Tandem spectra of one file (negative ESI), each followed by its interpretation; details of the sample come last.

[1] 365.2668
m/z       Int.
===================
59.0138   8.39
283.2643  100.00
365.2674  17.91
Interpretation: Best ion formula, uncertain: C20H38NaO4-. This ion alone may not settle the call. Confidence 0.88. Retention 6.3 min. Collision energy 30.

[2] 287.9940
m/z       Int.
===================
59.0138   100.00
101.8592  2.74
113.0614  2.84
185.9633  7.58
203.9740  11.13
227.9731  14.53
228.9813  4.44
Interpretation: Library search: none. Candidate ion formulas, none certain: C6H11NO8PS- 0.45. Mass differences fit C2H4O2 to 227.9731. Retention 6.3 min. Collision energy 30.

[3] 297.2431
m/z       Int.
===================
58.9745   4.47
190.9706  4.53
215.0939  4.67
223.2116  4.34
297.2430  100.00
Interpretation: Best ion formula, uncertain: C18H33O3-. Retention 6.3 min. Collision energy 30.

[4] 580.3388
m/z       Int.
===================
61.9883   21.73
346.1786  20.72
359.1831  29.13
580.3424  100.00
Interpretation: Best ion formula, uncertain: C33H46N3O6-. This scan alone may not settle the call. Confidence 0.79. Retention 6.3 min. Collision energy 30.

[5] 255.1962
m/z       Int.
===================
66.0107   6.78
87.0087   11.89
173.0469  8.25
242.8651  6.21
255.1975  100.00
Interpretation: Best ion formula, uncertain: C15H27O3-. Confidence 0.86. The spectrum may be mixed. Retention 6.3 min. Collision energy 30.

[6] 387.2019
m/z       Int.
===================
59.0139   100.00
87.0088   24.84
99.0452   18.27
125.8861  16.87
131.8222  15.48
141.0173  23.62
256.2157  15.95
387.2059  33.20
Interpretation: Peaks explained: 87.0088 C3H3O3-, 59.0139 C2H3O2-. Best ion formula, uncertain: C19H31O8-. Confidence 0.57. The spectrum may be mixed. Retention 6.3 min. Collision energy 30.

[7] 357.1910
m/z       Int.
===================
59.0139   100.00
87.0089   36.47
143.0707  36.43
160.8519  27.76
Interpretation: Assigned ions: 143.0707 C7H11O3-, 87.0089 C3H3O3-, 59.0139 C2H3O2-. Best ion formula, uncertain: C18H29O7-. Confidence 0.70. The spectrum may be mixed. Retention 6.3 min. Collision energy 30.

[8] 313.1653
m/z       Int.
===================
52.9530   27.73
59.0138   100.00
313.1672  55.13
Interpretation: Best ion formula, uncertain: C16H25O6-. This scan alone may not settle the call. Confidence 0.89. The spectrum may be mixed. Retention 6.3 min. Collision energy 30.

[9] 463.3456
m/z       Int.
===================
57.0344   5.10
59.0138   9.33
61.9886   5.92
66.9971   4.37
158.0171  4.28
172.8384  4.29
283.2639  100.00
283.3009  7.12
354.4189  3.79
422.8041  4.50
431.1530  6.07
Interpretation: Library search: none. Candidate ion formulas, none certain: C25H51O5S- 0.20. Retention 6.3 min. Collision energy 30.

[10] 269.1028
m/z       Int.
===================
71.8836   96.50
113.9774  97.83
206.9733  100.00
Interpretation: Best ion formula, uncertain: C13H17O6-. This ion alone may not settle the call. The spectrum may be mixed. Retention 6.3 min. Collision energy 30.

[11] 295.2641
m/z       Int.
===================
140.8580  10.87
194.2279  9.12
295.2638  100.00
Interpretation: Best ion formula, uncertain: C19H35O2-. May be an in-source fragment. Retention 6.3 min. Collision energy 30.

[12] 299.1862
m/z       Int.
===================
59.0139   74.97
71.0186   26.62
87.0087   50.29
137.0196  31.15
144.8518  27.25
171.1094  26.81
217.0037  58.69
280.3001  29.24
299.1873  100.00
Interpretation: Fragments: 87.0087 C3H3O3-, 59.0139 C2H3O2-. Best ion formula, uncertain: C16H27O5-. The spectrum may be mixed. Retention 6.3 min. Collision energy 30.

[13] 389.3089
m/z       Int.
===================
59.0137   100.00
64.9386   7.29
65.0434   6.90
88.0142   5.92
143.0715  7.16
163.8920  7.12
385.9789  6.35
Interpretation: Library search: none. Candidate ion formulas, none certain: C22H45O3S- 0.17. The spectrum may be mixed. Retention 6.3 min. Collision energy 30.

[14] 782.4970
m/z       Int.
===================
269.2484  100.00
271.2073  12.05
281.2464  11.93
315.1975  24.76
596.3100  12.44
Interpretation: Peaks explained: 271.2073 C19H27O-, 269.2484 C17H33O2-. Likely formula C42H74NO10P ([M-H]-, ion C42H73NO10P-). Likely class: Glycerophospholipids. Confidence 0.71. Retention 6.3 min. Collision energy 30.
Possible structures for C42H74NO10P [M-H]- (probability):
  CCCCCCCCCCCCCCCCC(=O)OCC(COP(=O)(O)OCCN)OC(=O)CCCC=CCC1C=CC(=O)C1C=CC(O)CCCCC (in silico): 10%
  CCCCCCCCCCCCCCCCC(=O)OC(COC(=O)CCCC=CCC1C=CC(=O)C1C=CC(O)CCCCC)COP(=O)(O)OCCN (in silico): 9%
  other: 81%

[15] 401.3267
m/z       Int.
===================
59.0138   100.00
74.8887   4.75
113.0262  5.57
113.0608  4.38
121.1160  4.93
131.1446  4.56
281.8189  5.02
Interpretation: Fragments: 131.1446 C8H19O-, 59.0138 C2H3O2-. Best ion formula, uncertain: C23H45O5-. Confidence 0.75. Retention 6.3 min. Collision energy 30.

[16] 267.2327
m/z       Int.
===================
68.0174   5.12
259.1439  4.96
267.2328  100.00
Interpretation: Ion formula C17H31O2-; adduct and structure open. This scan alone may not settle the call. Retention 6.3 min. Collision energy 30.

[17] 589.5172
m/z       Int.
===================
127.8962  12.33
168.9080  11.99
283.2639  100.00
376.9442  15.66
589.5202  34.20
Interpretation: Best ion formula, uncertain: C36H70NaO4-. This ion alone may not settle the call. Confidence 0.89. The spectrum may be mixed. Retention 6.3 min. Collision energy 30.

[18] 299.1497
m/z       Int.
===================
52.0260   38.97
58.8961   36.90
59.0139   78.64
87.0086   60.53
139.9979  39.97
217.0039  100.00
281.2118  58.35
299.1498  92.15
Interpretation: Best ion formula, uncertain: C15H23O6-. This scan alone may not settle the call. The spectrum may be mixed. Retention 6.3 min. Collision energy 30.

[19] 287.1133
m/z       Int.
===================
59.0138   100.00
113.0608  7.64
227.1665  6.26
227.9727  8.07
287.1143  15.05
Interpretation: Assigned ions: 113.0608 C6H9O2-, 59.0138 C2H3O2-. Best ion formula, uncertain: C13H19O7-. Confidence 0.66. Retention 6.3 min. Collision energy 30.

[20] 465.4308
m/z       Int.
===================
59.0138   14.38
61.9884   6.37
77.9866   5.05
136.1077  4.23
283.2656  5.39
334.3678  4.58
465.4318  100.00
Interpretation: Best ion formula, uncertain: C30H57O3-. Retention 6.4 min. Collision energy 30.

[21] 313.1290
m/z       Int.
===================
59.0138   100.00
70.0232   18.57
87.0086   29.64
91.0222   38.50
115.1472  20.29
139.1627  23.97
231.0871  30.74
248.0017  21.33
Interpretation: Ion formula C15H21O7-; adduct and structure open. This scan alone may not settle the call. Confidence 0.96. The spectrum may be mixed. Retention 6.4 min. Collision energy 30.

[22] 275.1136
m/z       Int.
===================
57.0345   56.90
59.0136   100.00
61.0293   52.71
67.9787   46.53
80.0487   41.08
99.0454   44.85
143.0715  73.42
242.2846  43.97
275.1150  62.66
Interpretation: Best ion formula, uncertain: C12H19O7-. This scan alone may not settle the call. Confidence 0.89. The spectrum may be mixed. Retention 6.4 min. Collision energy 30.

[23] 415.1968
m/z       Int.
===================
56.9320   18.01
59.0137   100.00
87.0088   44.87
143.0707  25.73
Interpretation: Main product ions: 143.0707 C7H11O3-, 87.0088 C3H3O3-, 59.0137 C2H3O2-. Best ion formula, uncertain: C20H31O9-. Confidence 0.71. The spectrum may be mixed. Retention 6.4 min. Collision energy 30.

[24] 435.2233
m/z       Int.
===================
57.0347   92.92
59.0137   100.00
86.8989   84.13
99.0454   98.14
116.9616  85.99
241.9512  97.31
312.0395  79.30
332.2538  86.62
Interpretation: Ion formula C20H35O10-; adduct and structure open. This scan alone may not settle the call. Some main peaks are unassigned, so the spectrum may be mixed. Retention 6.4 min. Collision energy 30.

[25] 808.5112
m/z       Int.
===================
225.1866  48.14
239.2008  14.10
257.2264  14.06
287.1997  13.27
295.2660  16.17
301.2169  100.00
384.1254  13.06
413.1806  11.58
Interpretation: Likely formula C42H72NO8P ([M+CH3COO]-, ion C44H75NO10P-). This scan alone may not settle the call. Confidence 0.82. Retention 6.4 min. Collision energy 30.

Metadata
Mass spectrometer: Thermo Orbitrap ID-X Tribrid
Sample: run type: pooled QC; method: negative mode lipidomics, C18; chromatography: Reversed phase; Thermo Accucore Vanquish C18+ UHPLC (100 x 2.1mm, 1.5um); material: Worms
Dataset: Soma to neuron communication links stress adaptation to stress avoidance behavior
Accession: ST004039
